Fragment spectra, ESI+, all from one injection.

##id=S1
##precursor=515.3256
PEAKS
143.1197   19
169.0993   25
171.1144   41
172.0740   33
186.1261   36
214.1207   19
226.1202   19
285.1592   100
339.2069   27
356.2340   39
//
No formula scored well. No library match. It comes off at 222 s.

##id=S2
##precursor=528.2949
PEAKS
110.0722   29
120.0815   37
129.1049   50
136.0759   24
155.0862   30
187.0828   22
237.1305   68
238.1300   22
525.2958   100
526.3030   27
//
By mass alone: 155.0862 C12H11+, 120.0815 C8H10N+. Commonly read as 120.0815 (phenylalanine immonium), though other structures fit. No formula scored well. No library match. It comes off at 224 s.

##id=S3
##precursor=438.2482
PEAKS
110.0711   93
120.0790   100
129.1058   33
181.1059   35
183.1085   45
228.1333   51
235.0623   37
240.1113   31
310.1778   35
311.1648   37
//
No formula scored well. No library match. It comes off at 226 s.

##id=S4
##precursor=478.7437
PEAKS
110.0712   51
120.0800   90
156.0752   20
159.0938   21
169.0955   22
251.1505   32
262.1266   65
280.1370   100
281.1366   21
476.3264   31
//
No formula scored well. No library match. It comes off at 226 s.

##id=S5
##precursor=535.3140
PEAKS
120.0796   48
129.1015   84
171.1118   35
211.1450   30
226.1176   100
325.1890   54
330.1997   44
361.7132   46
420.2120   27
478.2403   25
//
No formula scored well. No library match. It comes off at 233 s.

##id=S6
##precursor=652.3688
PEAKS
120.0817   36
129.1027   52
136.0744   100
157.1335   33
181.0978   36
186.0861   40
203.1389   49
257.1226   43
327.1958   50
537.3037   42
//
No formula scored well. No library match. It comes off at 236 s.

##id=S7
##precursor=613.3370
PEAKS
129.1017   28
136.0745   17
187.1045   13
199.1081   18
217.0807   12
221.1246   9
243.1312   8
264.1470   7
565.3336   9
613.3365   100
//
Precursor loses CH4S to 565.3336. No formula scored well. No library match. It comes off at 237 s.

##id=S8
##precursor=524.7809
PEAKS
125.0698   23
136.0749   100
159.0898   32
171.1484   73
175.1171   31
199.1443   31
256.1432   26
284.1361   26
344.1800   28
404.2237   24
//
No formula scored well. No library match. It comes off at 238 s.

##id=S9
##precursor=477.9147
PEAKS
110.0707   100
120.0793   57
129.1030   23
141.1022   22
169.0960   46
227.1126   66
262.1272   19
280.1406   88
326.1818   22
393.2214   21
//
No formula scored well. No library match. It comes off at 239 s.

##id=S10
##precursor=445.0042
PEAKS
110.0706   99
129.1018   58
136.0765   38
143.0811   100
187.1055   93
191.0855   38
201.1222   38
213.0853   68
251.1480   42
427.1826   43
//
By mass alone: 136.0765 C8H10NO+. Commonly read as 136.0765 (tyrosine immonium), though other structures fit. No formula scored well. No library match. It comes off at 244 s.

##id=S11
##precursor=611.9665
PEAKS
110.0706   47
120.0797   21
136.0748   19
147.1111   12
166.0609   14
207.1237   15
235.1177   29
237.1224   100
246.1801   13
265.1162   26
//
By mass alone: 147.1111 C6H15N2O2+. No formula scored well. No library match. It comes off at 248 s.

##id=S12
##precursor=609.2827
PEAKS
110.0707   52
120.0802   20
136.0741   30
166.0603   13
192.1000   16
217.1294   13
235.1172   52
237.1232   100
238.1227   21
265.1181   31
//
By mass alone: 120.0802 C8H10N+. Commonly read as 120.0802 (phenylalanine immonium), though other structures fit. No formula scored well. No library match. It comes off at 248 s.

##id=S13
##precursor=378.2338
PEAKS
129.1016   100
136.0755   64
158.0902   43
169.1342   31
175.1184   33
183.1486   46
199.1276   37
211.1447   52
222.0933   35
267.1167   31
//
By mass alone: 169.1342 C9H17N2O+. No formula scored well. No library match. It comes off at 249 s.

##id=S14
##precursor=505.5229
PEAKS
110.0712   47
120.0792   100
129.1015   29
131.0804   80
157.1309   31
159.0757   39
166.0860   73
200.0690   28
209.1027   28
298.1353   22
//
By mass alone: 131.0804 C5H11N2O2+. No formula scored well. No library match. It comes off at 253 s.

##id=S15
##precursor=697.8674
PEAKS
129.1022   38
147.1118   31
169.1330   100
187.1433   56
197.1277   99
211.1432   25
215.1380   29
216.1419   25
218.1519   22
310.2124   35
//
By mass alone: 147.1118 C6H15N2O2+. No formula scored well. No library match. It comes off at 254 s.

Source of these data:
Species: Homo sapiens
Instrument: maXis
Preparation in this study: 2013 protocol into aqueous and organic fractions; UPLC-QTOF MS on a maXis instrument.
Material: gastrointestinal mucosal biopsy or stool
Method: aqueous extract, maXis
Data set: Human dataset
Accession: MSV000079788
